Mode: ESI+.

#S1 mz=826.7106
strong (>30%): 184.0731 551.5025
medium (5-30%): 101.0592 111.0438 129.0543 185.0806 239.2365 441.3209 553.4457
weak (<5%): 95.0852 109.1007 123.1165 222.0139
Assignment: Small ions: 129.0543 C6H9O3+, 111.0438 C6H7O2+, 101.0592 C5H9O2+. No formula scored well. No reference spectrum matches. It comes off at 4010 s.

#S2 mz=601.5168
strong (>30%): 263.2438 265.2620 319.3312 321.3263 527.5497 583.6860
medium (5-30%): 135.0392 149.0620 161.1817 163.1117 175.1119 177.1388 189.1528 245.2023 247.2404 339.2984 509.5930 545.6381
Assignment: Ion formula probably C39H69O4+. A better scan would help confirm this. Some main peaks are unassigned, so the spectrum may be mixed. It comes off at 4015 s.

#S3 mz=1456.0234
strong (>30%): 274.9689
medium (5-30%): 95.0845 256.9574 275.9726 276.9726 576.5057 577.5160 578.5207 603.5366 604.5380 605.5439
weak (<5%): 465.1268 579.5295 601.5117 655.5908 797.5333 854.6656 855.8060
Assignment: Ion formula probably C81H149O17P2+. Another ion of the same compound would help confirm this. It comes off at 4020 s.

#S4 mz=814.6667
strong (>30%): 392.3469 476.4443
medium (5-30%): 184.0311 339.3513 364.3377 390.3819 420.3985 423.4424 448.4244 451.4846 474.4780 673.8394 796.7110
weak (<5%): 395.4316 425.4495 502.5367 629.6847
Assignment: Ion formula C47H93NO7P+; adduct and structure open. A better scan would help confirm this. It comes off at 4029 s.

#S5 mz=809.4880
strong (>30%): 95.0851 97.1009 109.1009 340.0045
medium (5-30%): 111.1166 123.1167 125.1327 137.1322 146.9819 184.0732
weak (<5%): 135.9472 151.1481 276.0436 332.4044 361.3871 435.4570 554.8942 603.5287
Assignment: Small ions: 137.1322 C10H17+, 125.1327 C9H17+, 123.1167 C9H15+, 111.1166 C8H15+, 109.1009 C8H13+, 97.1009 C7H13+, 95.0851 C7H11+. No formula scored well. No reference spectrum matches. It comes off at 4036 s.

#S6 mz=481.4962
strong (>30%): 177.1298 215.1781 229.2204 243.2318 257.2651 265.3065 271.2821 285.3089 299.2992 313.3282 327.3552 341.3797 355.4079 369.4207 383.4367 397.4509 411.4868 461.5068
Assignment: Ion formula probably C32H65O2+. A better scan would help confirm this. Some main peaks are unassigned, so the spectrum may be mixed. It comes off at 4047 s.

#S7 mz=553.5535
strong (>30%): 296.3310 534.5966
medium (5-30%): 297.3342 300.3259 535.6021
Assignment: Likely inorganic or metal-containing ion. A better scan would help confirm this. It comes off at 4047 s.

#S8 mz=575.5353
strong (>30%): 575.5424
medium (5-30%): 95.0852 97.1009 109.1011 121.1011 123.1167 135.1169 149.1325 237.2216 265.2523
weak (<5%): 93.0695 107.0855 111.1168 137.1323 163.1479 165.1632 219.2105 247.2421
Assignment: Small ions: 165.1632 C12H21+, 163.1479 C12H19+, 149.1325 C11H17+, 137.1323 C10H17+, 135.1169 C10H15+, 123.1167 C9H15+, 121.1011 C9H13+, 111.1168 C8H15+, 109.1011 C8H13+, 107.0855 C8H11+, 97.1009 C7H13+, 95.0852 C7H11+, 93.0695 C7H9+. Formula candidates: C33H71N2O5+ (97% of fragment height). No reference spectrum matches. It comes off at 4049 s.

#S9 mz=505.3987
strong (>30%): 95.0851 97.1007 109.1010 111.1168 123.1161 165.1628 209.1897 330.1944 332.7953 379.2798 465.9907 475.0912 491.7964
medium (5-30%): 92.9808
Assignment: Ion formula probably C30H53N2O4+. It comes off at 4072 s.
Annotated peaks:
- 209.1897 = C14H25O+
- 165.1628 = C12H21+
- 123.1161 = C9H15+
- 111.1168 = C8H15+
- 109.1010 = C8H13+
- 97.1007 = C7H13+
- 95.0851 = C7H11+

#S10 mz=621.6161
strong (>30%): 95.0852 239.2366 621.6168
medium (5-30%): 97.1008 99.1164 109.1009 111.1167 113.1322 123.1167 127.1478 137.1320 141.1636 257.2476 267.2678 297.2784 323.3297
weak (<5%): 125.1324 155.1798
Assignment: Formula candidates: C41H81O3+ (100% of fragment height). Top candidate: [M+H]+ of C41H80O3. If C41H81O3+: assigned ions: 323.3297 C22H43O+, 297.2784 C19H37O2+, 267.2678 C18H35O+, 257.2476 C16H33O2+, 239.2366 C16H31O+, 155.1798 C11H23+, 141.1636 C10H21+, 137.1320 C10H17+, 127.1478 C9H19+, 125.1324 C9H17+, 123.1167 C9H15+, 113.1322 C8H17+, 111.1167 C8H15+, 109.1009 C8H13+, 99.1164 C7H15+, 97.1008 C7H13+, 95.0852 C7H11+. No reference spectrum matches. It comes off at 4084 s.

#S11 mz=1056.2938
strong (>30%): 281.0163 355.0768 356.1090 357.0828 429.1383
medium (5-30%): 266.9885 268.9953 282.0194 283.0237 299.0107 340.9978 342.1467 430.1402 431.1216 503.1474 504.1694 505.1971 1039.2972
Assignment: Likely siloxane background ion. A better scan would help confirm this. It comes off at 4091 s.

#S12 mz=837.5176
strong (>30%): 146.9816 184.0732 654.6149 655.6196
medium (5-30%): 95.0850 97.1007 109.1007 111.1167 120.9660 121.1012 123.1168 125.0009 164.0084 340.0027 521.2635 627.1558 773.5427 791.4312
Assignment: Small ions: 123.1168 C9H15+, 121.1012 C9H13+, 111.1167 C8H15+, 109.1007 C8H13+, 97.1007 C7H13+, 95.0850 C7H11+. No formula scored well. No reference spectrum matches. It comes off at 4113 s.

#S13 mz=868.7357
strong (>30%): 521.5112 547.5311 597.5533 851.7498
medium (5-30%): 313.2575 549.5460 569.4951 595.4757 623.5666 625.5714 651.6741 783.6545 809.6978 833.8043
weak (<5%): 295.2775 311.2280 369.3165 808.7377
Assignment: Ion formula probably C55H98NO6+. It comes off at 4126 s.

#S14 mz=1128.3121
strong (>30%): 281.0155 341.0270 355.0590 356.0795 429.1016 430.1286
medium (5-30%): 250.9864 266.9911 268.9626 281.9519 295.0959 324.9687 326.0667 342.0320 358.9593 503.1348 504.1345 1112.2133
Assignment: Likely siloxane background ion. A better scan would help confirm this. It comes off at 4130 s.

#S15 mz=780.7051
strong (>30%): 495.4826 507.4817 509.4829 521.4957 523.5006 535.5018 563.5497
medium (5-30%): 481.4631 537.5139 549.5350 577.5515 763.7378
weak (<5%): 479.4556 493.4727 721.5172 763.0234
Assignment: Ion formula probably C48H94NO6+. It comes off at 4147 s.

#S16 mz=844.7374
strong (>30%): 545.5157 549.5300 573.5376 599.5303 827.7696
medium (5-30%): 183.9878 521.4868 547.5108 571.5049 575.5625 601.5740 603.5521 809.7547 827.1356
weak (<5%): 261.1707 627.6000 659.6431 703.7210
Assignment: Ion formula probably C53H98NO6+. It comes off at 4148 s.

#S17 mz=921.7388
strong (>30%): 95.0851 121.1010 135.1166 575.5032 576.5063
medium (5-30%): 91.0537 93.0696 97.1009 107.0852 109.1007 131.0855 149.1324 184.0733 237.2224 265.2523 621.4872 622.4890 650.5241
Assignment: Small ions: 149.1324 C11H17+, 135.1166 C10H15+, 131.0855 C10H11+, 121.1010 C9H13+, 109.1007 C8H13+, 107.0852 C8H11+, 97.1009 C7H13+, 95.0851 C7H11+, 93.0696 C7H9+, 91.0537 C7H7+. Possible markers: 91.0537 (benzyl or tropylium). No formula scored well. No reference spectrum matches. It comes off at 4159 s.

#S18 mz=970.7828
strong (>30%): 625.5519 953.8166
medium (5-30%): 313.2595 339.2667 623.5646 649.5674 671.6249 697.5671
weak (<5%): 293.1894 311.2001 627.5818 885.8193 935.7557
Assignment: Ion formula probably C63H104NO6+. It comes off at 4161 s.

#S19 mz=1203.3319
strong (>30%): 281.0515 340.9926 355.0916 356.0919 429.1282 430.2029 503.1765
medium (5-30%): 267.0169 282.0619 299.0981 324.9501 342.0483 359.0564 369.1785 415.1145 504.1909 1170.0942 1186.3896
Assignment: Likely siloxane background ion. A better scan would help confirm this. It comes off at 4170 s.

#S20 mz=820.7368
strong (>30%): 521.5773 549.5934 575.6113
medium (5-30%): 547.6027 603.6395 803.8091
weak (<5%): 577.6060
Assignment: Ion formula probably C51H98NO6+. It comes off at 4173 s.

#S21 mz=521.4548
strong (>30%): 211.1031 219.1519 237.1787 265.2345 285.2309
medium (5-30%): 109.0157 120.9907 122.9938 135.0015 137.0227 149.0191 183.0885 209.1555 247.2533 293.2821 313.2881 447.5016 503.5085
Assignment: Ion formula C33H61O4+; adduct and structure open. A better scan would help confirm this. Some main peaks are unassigned, so the spectrum may be mixed. It comes off at 4178 s.

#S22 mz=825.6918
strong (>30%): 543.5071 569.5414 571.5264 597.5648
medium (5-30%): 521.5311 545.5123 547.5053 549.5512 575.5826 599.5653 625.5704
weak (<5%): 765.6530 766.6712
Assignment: Ion formula C51H94NaO6+; adduct and structure open. A better scan would help confirm this. It comes off at 4179 s.

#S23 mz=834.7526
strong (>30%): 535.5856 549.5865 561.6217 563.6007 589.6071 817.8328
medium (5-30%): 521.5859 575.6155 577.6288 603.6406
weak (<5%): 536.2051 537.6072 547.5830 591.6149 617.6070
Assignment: Ion formula probably C52H100NO6+. A better scan would help confirm this. It comes off at 4200 s.

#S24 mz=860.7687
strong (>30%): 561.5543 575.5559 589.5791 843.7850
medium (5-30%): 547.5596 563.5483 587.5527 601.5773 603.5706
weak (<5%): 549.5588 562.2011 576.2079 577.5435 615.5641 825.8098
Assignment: Ion formula probably C54H102NO6+. A better scan would help confirm this. It comes off at 4207 s.

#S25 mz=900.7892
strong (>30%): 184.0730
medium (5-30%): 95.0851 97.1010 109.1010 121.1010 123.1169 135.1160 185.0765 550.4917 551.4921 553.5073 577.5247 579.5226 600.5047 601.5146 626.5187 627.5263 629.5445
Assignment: Small ions: 123.1169 C9H15+, 121.1010 C9H13+, 109.1010 C8H13+, 97.1010 C7H13+, 95.0851 C7H11+. No formula scored well. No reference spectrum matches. It comes off at 4213 s.

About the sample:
Organism: Homo sapiens
Mass spectrometer: LTQ Orbitrap Velos
This injection: time: 3 hours; material: Calu-3 2B4 cells; method: lipidomics, positive mode; treatment: MERS-CoV delta35 mutant infection
Title: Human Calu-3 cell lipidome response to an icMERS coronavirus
